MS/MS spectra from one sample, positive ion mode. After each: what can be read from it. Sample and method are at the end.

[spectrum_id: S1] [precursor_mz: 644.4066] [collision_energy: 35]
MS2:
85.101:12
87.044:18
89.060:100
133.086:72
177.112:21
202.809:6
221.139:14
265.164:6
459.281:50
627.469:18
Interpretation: Fragments with one fitting formula: 89.060 C4H9O2+, 87.044 C4H7O2+, 85.101 C6H13+. Possible markers: 89.060 (polyethylene glycol unit). No formula scored well. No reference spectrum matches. RT 78 s.

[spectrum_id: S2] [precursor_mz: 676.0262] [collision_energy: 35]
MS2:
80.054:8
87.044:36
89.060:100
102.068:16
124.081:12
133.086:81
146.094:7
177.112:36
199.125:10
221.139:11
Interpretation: Fragments with one fitting formula: 89.060 C4H9O2+, 87.044 C4H7O2+. Possible markers: 89.060 (polyethylene glycol unit). No formula scored well. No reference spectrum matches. The spectrum may be mixed. RT 78 s.

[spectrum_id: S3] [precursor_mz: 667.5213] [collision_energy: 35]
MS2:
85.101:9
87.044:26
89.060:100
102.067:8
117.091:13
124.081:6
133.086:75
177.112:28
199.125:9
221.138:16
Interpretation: Fragments with one fitting formula: 117.091 C6H13O2+, 89.060 C4H9O2+, 87.044 C4H7O2+, 85.101 C6H13+. Possible markers: 89.060 (polyethylene glycol unit). No formula scored well. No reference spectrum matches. RT 79 s.

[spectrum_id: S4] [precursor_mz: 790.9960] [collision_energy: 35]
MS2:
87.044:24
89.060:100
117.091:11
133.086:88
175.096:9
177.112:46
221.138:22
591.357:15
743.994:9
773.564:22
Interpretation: Fragments with one fitting formula: 117.091 C6H13O2+, 89.060 C4H9O2+, 87.044 C4H7O2+. Possible markers: 89.060 (polyethylene glycol unit). No formula scored well. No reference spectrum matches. The spectrum may be mixed. RT 79 s.

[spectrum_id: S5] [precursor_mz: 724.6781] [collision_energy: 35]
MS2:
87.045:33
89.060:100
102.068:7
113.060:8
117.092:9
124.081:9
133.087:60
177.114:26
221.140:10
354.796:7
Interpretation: Fragments with one fitting formula: 89.060 C4H9O2+, 87.045 C4H7O2+. Possible markers: 89.060 (polyethylene glycol unit). No formula scored well. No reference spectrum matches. RT 80 s.

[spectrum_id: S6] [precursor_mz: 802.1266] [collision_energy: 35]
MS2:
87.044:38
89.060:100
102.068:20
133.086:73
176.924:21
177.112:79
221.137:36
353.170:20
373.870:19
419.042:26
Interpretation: Fragments with one fitting formula: 89.060 C4H9O2+, 87.044 C4H7O2+. Possible markers: 89.060 (polyethylene glycol unit). No formula scored well. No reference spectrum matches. RT 80 s.

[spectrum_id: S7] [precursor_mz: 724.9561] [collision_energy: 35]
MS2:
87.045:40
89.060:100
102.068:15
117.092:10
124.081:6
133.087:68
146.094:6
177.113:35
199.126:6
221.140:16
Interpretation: Fragments with one fitting formula: 89.060 C4H9O2+, 87.045 C4H7O2+. Possible markers: 89.060 (polyethylene glycol unit). No formula scored well. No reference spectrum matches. The spectrum may be mixed. RT 80 s.

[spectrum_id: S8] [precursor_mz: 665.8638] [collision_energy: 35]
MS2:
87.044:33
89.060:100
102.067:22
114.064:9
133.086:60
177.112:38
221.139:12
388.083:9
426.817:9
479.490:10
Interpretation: Fragments with one fitting formula: 89.060 C4H9O2+, 87.044 C4H7O2+. Possible markers: 89.060 (polyethylene glycol unit). No formula scored well. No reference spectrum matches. The spectrum may be mixed. RT 81 s.

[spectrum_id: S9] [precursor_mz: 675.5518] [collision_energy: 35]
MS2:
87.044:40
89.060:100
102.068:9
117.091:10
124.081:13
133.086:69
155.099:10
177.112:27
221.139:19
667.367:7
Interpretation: Fragments with one fitting formula: 117.091 C6H13O2+, 89.060 C4H9O2+, 87.044 C4H7O2+. Possible markers: 89.060 (polyethylene glycol unit). Tentative formulas, best first: C37H75N2O8+ (score 0.43, explains 69%). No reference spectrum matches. RT 81 s.

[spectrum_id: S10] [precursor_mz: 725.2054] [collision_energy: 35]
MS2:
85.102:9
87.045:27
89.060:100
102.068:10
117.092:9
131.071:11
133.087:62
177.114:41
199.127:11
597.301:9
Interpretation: Fragments with one fitting formula: 131.071 C6H11O3+, 89.060 C4H9O2+, 87.045 C4H7O2+, 85.102 C6H13+. Possible markers: 89.060 (polyethylene glycol unit). No formula scored well. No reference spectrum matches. RT 81 s.

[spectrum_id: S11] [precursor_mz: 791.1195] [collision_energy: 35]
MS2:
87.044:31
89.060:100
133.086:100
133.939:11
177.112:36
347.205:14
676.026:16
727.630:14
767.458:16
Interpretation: Fragments with one fitting formula: 89.060 C4H9O2+, 87.044 C4H7O2+. Possible markers: 89.060 (polyethylene glycol unit). No formula scored well. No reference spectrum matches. The spectrum may be mixed. RT 81 s.

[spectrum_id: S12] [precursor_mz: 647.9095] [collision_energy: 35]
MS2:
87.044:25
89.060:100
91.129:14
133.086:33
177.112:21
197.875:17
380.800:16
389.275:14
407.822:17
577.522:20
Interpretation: Fragments with one fitting formula: 89.060 C4H9O2+, 87.044 C4H7O2+. Possible markers: 89.060 (polyethylene glycol unit). No formula scored well. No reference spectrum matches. RT 82 s.

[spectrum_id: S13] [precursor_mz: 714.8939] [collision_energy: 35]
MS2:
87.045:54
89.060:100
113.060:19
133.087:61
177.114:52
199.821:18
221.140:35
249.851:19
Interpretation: Fragments with one fitting formula: 113.060 C6H9O2+, 89.060 C4H9O2+, 87.045 C4H7O2+. Possible markers: 89.060 (polyethylene glycol unit). No formula scored well. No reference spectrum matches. RT 83 s.

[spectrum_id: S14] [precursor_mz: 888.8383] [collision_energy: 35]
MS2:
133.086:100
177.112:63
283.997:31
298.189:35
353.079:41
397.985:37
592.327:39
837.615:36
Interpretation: Ion formula probably C57H110NO5+. RT 84 s.

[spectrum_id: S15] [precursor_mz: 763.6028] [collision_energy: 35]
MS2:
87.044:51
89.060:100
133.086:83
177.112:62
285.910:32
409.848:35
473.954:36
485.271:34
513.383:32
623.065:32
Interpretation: Fragments with one fitting formula: 89.060 C4H9O2+, 87.044 C4H7O2+. Possible markers: 89.060 (polyethylene glycol unit). No formula scored well. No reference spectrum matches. RT 84 s.

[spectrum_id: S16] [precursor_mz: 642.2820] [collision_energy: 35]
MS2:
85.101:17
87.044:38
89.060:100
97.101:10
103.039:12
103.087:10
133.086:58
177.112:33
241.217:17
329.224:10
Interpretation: Fragments with one fitting formula: 103.087 C4H11N2O+, 103.039 C4H7O3+, 97.101 C7H13+, 89.060 C4H9O2+, 87.044 C4H7O2+, 85.101 C6H13+. Possible markers: 89.060 (polyethylene glycol unit). Tentative formulas, best first: C36H40N3O8+ (score 0.23, explains 88%). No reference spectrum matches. The spectrum may be mixed. RT 85 s.

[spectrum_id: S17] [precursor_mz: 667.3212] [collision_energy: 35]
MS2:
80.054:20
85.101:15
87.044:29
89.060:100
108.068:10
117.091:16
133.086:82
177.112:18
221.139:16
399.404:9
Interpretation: Fragments with one fitting formula: 117.091 C6H13O2+, 89.060 C4H9O2+, 87.044 C4H7O2+, 85.101 C6H13+. Possible markers: 89.060 (polyethylene glycol unit). No formula scored well. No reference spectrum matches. The spectrum may be mixed. RT 85 s.

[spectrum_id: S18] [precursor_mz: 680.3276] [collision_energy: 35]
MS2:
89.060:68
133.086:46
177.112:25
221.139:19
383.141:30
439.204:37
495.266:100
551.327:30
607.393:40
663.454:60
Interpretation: Fragments with one fitting formula: 89.060 C4H9O2+. Possible markers: 89.060 (polyethylene glycol unit). No formula scored well. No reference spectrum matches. RT 85 s.

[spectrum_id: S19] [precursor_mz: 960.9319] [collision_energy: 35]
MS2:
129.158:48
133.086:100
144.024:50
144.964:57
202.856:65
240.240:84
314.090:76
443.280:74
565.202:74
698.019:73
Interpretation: Ion formula probably C62H122NO5+. RT 86 s.

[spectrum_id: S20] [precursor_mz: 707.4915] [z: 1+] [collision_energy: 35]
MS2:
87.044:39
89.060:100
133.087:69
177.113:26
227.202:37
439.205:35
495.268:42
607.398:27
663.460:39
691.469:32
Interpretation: Fragments with one fitting formula: 89.060 C4H9O2+, 87.044 C4H7O2+. Possible markers: 89.060 (polyethylene glycol unit). No formula scored well. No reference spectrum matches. RT 86 s.

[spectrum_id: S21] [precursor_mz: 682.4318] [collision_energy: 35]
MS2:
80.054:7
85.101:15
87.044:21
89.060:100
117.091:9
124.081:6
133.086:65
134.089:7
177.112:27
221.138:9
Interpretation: Tentative formulas, best first: C40H60NO8+ (score 0.54, explains 79%). The first would be C40H59NO8 as [M+H]+. If C40H60NO8+: fragments: 117.091 C6H13O2+, 87.044 C4H7O2+, 85.101 C6H13+. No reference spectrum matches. RT 87 s.

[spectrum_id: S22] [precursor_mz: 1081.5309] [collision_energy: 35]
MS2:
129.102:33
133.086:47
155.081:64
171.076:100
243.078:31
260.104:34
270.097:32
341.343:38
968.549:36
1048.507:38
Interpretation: Fragments with one fitting formula: 171.076 C7H11N2O3+, 155.081 C7H11N2O2+, 129.102 C6H13N2O+. No formula scored well. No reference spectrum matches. RT 91 s.

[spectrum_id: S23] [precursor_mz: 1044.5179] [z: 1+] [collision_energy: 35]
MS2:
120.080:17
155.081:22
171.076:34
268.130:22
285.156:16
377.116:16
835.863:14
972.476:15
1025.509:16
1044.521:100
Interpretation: Fragments with one fitting formula: 171.076 C7H11N2O3+, 155.081 C7H11N2O2+, 120.080 C8H10N+. Possible markers: 120.080 (phenylalanine immonium). No formula scored well. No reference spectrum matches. RT 91 s.

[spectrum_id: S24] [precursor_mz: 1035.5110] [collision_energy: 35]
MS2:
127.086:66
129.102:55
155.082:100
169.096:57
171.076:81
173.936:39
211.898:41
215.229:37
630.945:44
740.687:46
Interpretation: Fragments with one fitting formula: 171.076 C7H11N2O3+, 155.082 C7H11N2O2+, 129.102 C6H13N2O+, 127.086 C6H11N2O+. No formula scored well. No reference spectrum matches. RT 92 s.

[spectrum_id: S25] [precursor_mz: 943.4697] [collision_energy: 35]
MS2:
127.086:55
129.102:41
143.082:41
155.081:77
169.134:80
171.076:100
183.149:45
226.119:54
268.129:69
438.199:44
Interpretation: Fragments with one fitting formula: 171.076 C7H11N2O3+, 169.134 C9H17N2O+, 155.081 C7H11N2O2+, 143.082 C6H11N2O2+, 129.102 C6H13N2O+, 127.086 C6H11N2O+. No formula scored well. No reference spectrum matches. RT 92 s.

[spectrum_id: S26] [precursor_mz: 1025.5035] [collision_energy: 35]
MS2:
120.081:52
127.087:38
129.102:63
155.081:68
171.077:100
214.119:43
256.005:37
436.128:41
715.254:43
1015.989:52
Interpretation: Fragments with one fitting formula: 171.077 C7H11N2O3+, 155.081 C7H11N2O2+, 129.102 C6H13N2O+, 127.087 C6H11N2O+, 120.081 C8H10N+. Possible markers: 120.081 (phenylalanine immonium). No formula scored well. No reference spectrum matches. RT 93 s.

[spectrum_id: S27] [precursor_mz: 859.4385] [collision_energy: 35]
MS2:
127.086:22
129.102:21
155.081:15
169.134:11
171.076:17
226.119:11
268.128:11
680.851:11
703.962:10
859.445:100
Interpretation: Fragments with one fitting formula: 171.076 C7H11N2O3+, 169.134 C9H17N2O+, 155.081 C7H11N2O2+, 129.102 C6H13N2O+, 127.086 C6H11N2O+. No formula scored well. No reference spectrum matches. RT 93 s.

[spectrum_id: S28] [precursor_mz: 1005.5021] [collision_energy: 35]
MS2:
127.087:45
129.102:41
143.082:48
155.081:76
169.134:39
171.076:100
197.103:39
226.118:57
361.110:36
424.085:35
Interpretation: Fragments with one fitting formula: 171.076 C7H11N2O3+, 169.134 C9H17N2O+, 155.081 C7H11N2O2+, 143.082 C6H11N2O2+, 129.102 C6H13N2O+, 127.087 C6H11N2O+. No formula scored well. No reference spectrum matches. RT 93 s.

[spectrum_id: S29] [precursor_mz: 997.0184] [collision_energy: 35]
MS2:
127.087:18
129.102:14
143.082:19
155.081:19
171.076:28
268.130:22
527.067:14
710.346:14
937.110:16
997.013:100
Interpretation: Fragments with one fitting formula: 171.076 C7H11N2O3+, 155.081 C7H11N2O2+, 143.082 C6H11N2O2+, 129.102 C6H13N2O+, 127.087 C6H11N2O+. No formula scored well. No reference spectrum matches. RT 93 s.

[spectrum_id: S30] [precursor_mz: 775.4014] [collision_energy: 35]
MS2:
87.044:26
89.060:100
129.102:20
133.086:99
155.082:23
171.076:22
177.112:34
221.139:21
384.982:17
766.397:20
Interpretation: Fragments with one fitting formula: 171.076 C7H11N2O3+, 155.082 C7H11N2O2+, 129.102 C6H13N2O+, 89.060 C4H9O2+, 87.044 C4H7O2+. Possible markers: 89.060 (polyethylene glycol unit). No formula scored well. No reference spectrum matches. The spectrum may be mixed. RT 94 s.

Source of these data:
Sample origin: Homo sapiens
Acquired on: Obitrap ID-X Tribrid
This injection: decomposition stage: Skeletonised; material: tibial bone; time: 834 days post-mortem; clinical group: deceased body donor; method: reversed-phase C18, positive ESI, lipidomics
Study: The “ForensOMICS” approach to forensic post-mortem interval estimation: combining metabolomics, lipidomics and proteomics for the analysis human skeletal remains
